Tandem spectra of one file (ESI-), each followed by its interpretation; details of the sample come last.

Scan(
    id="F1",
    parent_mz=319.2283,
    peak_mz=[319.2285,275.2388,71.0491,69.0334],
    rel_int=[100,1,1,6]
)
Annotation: Neutral losses: CO2 to 275.2388. Ion formula C20H31O3-; adduct and structure open. Collision energy 27.5.

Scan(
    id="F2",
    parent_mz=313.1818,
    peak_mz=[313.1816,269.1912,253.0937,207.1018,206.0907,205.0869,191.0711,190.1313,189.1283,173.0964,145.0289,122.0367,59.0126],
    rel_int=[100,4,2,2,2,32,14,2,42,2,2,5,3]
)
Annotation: Best ion formula, uncertain: C20H25O3-. (p = 0.76). Collision energy 27.5.

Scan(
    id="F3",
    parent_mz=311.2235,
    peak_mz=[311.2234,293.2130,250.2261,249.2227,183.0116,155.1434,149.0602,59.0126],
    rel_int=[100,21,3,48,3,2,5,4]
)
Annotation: Neutral losses: H2O to 293.2130. Formula candidates: C18H31O4- (43% of fragment height). Under C18H31O4-: fragment formulas: 293.2130 C18H29O3-, 249.2227 C17H29O-. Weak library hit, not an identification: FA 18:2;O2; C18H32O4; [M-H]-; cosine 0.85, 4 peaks. Collision energy 27.5.

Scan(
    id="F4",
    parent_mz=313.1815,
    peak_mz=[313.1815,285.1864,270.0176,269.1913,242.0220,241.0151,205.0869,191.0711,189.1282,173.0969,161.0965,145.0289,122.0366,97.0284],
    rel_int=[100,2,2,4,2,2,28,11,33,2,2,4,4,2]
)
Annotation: Neutral losses: CO2 to 269.1913. Best ion formula, uncertain: C20H25O3-. (p = 0.76). Collision energy 27.5.

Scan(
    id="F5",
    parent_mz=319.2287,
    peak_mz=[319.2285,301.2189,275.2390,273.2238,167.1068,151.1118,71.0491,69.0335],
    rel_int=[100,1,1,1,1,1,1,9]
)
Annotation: Neutral losses: CO2 to 275.2390, CH2O2 to 273.2238. Ion formula C20H31O3-; adduct and structure open. Collision energy 27.5.

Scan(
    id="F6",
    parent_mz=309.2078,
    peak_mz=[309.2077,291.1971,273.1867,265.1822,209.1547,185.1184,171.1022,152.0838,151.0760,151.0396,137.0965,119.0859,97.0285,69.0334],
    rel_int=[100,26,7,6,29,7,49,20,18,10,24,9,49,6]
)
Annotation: Neutral losses: H2O to 291.1971, 2 H2O to 273.1867. Formula: undetermined. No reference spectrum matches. Collision energy 27.5.

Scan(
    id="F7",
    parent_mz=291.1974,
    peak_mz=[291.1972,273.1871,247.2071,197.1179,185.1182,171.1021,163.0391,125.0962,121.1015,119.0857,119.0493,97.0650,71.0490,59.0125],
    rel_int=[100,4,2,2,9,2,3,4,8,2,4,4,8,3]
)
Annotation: Neutral losses: H2O to 273.1871, CO2 to 247.2071. Formula: undetermined. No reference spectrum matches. Collision energy 27.5.

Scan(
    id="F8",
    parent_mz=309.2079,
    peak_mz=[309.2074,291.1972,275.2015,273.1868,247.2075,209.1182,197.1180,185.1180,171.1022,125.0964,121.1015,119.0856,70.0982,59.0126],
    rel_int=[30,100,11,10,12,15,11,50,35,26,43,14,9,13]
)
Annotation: Neutral losses: H2O to 291.1972, 2 H2O to 273.1868. Formula: undetermined. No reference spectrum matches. Collision energy 27.5.

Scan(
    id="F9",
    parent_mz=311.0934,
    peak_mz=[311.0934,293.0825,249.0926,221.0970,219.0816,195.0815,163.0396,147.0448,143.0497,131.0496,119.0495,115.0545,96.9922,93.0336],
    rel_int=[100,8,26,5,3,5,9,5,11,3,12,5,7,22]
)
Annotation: Neutral losses: H2O to 293.0825. Formula: undetermined. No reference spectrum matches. Collision energy 27.5.

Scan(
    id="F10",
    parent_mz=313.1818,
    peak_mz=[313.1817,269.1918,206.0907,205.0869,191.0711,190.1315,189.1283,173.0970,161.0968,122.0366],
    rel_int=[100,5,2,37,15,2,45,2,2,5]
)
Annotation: Neutral losses: CO2 to 269.1918. Best ion formula, uncertain: C20H25O3-. (p = 0.76). Collision energy 27.5.

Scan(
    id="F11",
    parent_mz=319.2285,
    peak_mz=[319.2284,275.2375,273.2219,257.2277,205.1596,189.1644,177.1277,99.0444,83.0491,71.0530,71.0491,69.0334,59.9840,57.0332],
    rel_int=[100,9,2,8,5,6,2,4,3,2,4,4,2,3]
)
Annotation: Peaks explained: 257.2277 C19H29-, 205.1596 C14H21O-, 189.1644 C14H21-. Ion formula C20H31O3-; adduct and structure open. Collision energy 27.5.

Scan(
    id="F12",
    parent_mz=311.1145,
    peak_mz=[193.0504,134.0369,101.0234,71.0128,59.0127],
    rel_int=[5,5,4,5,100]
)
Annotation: Formula candidates: C16H15N4O3- (86% of fragment height). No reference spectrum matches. Collision energy 27.5.

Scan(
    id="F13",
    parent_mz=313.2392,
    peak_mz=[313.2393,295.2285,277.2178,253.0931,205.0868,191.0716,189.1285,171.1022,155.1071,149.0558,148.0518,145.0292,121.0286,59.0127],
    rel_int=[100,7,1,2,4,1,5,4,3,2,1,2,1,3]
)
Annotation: Neutral losses: H2O to 295.2285, 2 H2O to 277.2178. Best ion formula, uncertain: C18H33O4-. This spectrum alone may not be enough to confirm it. Collision energy 27.5.

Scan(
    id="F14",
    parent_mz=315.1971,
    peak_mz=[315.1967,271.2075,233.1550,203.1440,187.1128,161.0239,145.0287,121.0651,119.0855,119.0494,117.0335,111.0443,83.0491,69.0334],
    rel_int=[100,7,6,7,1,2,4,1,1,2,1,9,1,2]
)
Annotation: Neutral losses: CO2 to 271.2075. Best ion formula, uncertain: C20H27O3-. (p = 0.90). Collision energy 27.5.

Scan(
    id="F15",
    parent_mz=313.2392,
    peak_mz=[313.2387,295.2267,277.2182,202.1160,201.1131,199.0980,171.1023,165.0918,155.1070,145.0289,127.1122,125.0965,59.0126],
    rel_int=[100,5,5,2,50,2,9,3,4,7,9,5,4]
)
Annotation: Neutral losses: 2 H2O to 277.2182. Formula candidates: C18H33O4- (27% of fragment height). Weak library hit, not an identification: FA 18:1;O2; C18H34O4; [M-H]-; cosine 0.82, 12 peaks. Collision energy 27.5.

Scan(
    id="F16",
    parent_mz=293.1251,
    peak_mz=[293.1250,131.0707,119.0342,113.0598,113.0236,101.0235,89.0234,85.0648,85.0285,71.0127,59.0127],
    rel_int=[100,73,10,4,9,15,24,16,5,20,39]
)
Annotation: Formula candidates: C13H17N4O4- (95% of fragment height). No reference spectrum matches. Collision energy 27.5.

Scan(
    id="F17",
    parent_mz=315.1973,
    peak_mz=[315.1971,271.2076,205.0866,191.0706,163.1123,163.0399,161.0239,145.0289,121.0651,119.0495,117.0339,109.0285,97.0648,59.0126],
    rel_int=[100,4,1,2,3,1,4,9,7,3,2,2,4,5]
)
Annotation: Neutral losses: CO2 to 271.2076. Formula: undetermined. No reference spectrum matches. Collision energy 27.5.

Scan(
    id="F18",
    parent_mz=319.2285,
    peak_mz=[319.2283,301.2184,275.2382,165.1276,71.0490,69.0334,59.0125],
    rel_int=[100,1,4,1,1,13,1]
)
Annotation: Neutral losses: CO2 to 275.2382. Ion formula C20H31O3-; adduct and structure open. Collision energy 27.5.

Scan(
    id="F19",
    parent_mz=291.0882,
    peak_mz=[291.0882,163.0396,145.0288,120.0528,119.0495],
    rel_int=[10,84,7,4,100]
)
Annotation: Formula: undetermined. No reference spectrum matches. Collision energy 27.5.

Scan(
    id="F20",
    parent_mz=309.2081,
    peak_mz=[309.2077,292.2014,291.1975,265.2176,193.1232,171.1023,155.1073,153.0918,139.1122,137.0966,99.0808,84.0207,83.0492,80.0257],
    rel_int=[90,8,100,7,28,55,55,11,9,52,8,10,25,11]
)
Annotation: Neutral losses: H2O to 291.1975. Fragments with one fitting formula: 80.0257 C3H2N3-. Formula: undetermined. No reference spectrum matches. Collision energy 27.5.

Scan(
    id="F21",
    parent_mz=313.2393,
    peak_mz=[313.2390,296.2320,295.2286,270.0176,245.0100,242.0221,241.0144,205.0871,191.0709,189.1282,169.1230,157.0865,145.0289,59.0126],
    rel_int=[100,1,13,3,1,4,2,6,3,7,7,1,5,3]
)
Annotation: Neutral losses: H2O to 295.2286. Ion formula C18H33O4-; adduct and structure open. Collision energy 27.5.

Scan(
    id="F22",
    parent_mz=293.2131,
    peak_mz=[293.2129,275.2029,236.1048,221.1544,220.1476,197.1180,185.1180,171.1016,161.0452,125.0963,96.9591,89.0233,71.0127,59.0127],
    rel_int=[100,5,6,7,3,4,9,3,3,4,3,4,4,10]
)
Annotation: Neutral losses: H2O to 275.2029. Ion formula C18H29O3-; adduct and structure open. Collision energy 27.5.

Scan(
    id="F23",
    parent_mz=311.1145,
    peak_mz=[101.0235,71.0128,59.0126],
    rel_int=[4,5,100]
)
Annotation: Formula candidates: C16H15N4O3- (93% of fragment height). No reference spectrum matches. Collision energy 27.5.

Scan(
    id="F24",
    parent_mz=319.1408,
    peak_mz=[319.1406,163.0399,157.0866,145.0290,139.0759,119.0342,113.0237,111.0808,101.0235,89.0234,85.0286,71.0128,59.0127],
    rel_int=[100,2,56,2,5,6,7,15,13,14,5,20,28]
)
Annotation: Formula candidates: C15H19N4O4- (95% of fragment height). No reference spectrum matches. Collision energy 27.5.

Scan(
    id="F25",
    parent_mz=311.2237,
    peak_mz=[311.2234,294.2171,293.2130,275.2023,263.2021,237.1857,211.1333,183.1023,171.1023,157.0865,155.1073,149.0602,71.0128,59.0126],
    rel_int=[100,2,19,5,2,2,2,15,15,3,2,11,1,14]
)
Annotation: Neutral losses: H2O to 293.2130, 2 H2O to 275.2023. Formula: undetermined. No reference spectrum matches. Collision energy 27.5.

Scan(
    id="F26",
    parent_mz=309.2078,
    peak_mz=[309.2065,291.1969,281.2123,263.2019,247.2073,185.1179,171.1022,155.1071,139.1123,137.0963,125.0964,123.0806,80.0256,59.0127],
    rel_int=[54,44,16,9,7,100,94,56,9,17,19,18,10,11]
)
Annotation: Neutral losses: H2O to 291.1969, CO to 281.2123. Fragments with one fitting formula: 80.0256 C3H2N3-. Formula: undetermined. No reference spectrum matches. Collision energy 27.5.

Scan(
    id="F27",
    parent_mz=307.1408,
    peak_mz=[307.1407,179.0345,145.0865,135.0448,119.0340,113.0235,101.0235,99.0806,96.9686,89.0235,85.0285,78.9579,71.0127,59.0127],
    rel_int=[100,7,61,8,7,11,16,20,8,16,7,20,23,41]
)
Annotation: Formula candidates: C14H19N4O4- (81% of fragment height). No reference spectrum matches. Collision energy 27.5.

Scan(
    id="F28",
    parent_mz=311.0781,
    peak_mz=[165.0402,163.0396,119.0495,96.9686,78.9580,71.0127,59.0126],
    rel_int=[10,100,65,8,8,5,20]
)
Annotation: Best ion formula, uncertain: C14H15O8-. This spectrum alone may not be enough to confirm it. (p = 0.52). Collision energy 27.5.

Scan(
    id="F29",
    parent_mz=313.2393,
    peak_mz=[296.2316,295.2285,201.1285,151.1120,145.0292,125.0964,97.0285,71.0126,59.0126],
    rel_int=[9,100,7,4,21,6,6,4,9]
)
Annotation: Neutral losses: H2O to 295.2285. Formula candidates: C18H33O4- (24% of fragment height). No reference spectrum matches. Collision energy 27.5.

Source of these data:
Study organism: Solidago canadensis
MS platform: Q Exactive
Project: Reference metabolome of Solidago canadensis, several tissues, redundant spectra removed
